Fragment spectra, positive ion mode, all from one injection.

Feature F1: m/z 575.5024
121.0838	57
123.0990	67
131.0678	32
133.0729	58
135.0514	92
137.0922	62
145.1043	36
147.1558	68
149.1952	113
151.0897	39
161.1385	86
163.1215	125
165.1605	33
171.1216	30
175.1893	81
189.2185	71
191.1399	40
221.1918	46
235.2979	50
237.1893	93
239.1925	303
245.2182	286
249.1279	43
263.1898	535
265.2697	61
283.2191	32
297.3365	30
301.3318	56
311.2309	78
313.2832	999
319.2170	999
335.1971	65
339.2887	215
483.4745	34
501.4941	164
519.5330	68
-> The ion is C37H67O4+. A better scan would help confirm this. Much of the strong signal is not assigned to this ion. Retention time: 27.9 min.

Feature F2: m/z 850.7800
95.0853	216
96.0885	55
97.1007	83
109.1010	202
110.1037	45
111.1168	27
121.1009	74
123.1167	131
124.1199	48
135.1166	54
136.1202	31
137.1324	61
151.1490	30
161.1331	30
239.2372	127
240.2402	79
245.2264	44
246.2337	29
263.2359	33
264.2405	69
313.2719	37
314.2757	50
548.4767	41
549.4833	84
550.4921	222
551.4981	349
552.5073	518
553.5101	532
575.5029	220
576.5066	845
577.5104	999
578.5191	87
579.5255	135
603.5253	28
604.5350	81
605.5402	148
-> Best ion formula, uncertain: C53H102NO6+. What was isolated is the M+2 isotope of that ion. Retention time: 27.8 min.

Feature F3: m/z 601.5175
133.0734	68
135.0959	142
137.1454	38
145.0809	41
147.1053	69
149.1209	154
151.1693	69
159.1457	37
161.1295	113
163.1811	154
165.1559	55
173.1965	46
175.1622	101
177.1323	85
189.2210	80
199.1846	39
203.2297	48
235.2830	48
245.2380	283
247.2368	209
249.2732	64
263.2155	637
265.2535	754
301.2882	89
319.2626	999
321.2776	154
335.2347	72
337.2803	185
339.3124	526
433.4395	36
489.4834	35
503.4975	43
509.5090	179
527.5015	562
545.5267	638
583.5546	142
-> Best ion formula, uncertain: C39H69O4+. Retention time: 27.8 min.

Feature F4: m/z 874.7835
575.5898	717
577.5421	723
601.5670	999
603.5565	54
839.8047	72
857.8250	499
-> The ion is C55H104NO6+. A better scan would help confirm this. Retention time: 27.8 min.

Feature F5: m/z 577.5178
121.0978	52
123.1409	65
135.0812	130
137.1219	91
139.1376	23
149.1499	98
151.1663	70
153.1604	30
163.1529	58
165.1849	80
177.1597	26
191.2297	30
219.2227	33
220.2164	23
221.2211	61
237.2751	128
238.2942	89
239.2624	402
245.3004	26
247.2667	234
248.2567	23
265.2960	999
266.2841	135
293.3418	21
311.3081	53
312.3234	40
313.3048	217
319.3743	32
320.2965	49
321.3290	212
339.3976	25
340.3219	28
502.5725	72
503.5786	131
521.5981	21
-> The ion is C37H69O4+. A better scan would help confirm this. Retention time: 27.7 min.

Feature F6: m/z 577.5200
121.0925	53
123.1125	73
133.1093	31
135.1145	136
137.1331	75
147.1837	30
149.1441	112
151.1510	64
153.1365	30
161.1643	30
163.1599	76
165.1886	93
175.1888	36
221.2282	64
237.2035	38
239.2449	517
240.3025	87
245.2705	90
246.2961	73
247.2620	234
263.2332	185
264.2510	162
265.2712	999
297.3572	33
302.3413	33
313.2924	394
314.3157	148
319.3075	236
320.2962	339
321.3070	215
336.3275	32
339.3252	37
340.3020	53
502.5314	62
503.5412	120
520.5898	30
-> The ion is C37H69O4+. A better scan would help confirm this. Much of the strong signal is not assigned to this ion. Retention time: 27.8 min.

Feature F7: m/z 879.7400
575.5839	75
576.5853	22
577.5785	129
578.5956	73
579.5809	78
580.5721	56
581.5544	35
597.5580	848 <C39H74NaO2+>
598.7426	60
599.5593	741 <C37H75O5+>
600.5244	38
601.5449	94
602.5757	25
603.5726	55 <C40H75O3+>
604.5627	74
605.5895	59 <C40H77O3+>
623.5535	999
624.5201	54
625.5658	36
861.8536	88
-> The ion is C55H100NaO6+. Class: Glycerolipids. A better scan would help confirm this. Retention time: 27.8 min.

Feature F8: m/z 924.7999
295.2413	21
313.2766	56
339.3292	27
551.5220	34
577.5361	999 <C41H69O+>
601.5609	26
603.5716	385 <C40H75O3+>
605.5688	108
623.5571	72
625.5402	186 <C38H73O6+>
627.5472	48
651.5747	152
889.8480	37
907.8238	522
-> Best ion formula, uncertain: C59H106NO6+. Retention time: 27.8 min.

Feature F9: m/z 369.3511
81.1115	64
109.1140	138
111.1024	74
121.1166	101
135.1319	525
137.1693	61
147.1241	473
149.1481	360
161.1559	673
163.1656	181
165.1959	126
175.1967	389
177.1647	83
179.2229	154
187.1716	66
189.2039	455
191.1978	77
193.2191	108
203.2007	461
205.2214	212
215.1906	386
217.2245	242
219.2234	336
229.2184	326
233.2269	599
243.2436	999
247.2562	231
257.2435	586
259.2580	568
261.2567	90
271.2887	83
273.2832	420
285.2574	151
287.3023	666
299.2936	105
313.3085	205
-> Best ion formula, uncertain: C27H45+. A better scan would help confirm this. Much of the strong signal is not assigned to this ion. Retention time: 28.0 min.

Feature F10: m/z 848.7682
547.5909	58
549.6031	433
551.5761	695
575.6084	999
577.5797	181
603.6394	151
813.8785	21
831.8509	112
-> Best ion formula, uncertain: C53H102NO6+. A better scan would help confirm this. Retention time: 27.8 min.

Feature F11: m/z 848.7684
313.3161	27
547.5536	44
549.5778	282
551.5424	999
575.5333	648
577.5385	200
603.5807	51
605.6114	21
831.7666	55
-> The ion is C53H102NO6+. A better scan would help confirm this. Retention time: 28.0 min.

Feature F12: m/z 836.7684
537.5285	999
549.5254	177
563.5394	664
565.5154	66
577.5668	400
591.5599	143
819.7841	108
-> Best ion formula, uncertain: C52H102NO6+. Retention time: 27.9 min.

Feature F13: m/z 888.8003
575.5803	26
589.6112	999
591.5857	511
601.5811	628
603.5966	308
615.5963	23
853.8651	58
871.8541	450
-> Best ion formula, uncertain: C56H106NO6+. A better scan would help confirm this. Retention time: 27.9 min.

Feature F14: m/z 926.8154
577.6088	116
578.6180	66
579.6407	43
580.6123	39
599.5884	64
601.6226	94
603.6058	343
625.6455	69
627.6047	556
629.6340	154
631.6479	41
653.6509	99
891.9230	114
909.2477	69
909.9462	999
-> The ion is C59H108NO6+. A better scan would help confirm this. Retention time: 27.9 min.

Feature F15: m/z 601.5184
91.0539	61 <C7H7+>
93.0697	160 <C7H9+>
95.0853	567 <C7H11+>
97.1010	180 <C7H13+>
105.0698	60 <C8H9+>
107.0855	178 <C8H11+>
109.1012	386 <C8H13+>
111.0804	42 <C7H11O+>
111.1168	82 <C8H15+>
119.0855	68 <C9H11+>
121.1012	309 <C9H13+>
123.1169	216 <C9H15+>
133.1013	98 <C10H13+>
135.1170	283 <C10H15+>
137.1328	98 <C10H17+>
139.1120	33 <C9H15O+>
147.1171	82 <C11H15+>
149.1326	184 <C11H17+>
151.1482	63 <C11H19+>
153.1277	33 <C10H17O+>
161.1328	89 <C12H17+>
163.1483	123 <C12H19+>
165.1640	54 <C12H21+>
175.1483	82 <C13H19+>
177.1639	41 <C13H21+>
189.1641	36 <C14H21+>
245.2265	62 <C18H29+>
247.2423	80 <C18H31+>
261.2213	48 <C18H29O+>
263.2373	172 <C18H31O+>
265.2528	124 <C18H33O+>
289.2530	42 <C20H33O+>
339.2898	62 <C21H39O3+>
527.4836	50 <C36H63O2+>
545.4931	74 <C36H65O3+>
601.5195	999 <C39H69O4+ precursor>
-> Best ion formula, uncertain: C39H69O4+. Retention time: 27.9 min.

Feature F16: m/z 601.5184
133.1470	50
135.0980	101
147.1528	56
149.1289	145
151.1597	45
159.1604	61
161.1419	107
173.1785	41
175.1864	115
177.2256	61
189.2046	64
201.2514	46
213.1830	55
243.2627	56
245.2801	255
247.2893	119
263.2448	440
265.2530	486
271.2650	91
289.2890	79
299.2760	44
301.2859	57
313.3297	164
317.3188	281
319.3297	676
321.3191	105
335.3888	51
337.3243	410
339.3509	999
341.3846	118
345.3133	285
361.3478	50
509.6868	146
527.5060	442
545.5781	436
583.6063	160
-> Best ion formula, uncertain: C39H69O4+. A better scan would help confirm this. Much of the strong signal is not assigned to this ion. Retention time: 27.9 min.

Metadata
Organism or sample type: Homo sapiens
Acquired on: LTQ Velos ETD
This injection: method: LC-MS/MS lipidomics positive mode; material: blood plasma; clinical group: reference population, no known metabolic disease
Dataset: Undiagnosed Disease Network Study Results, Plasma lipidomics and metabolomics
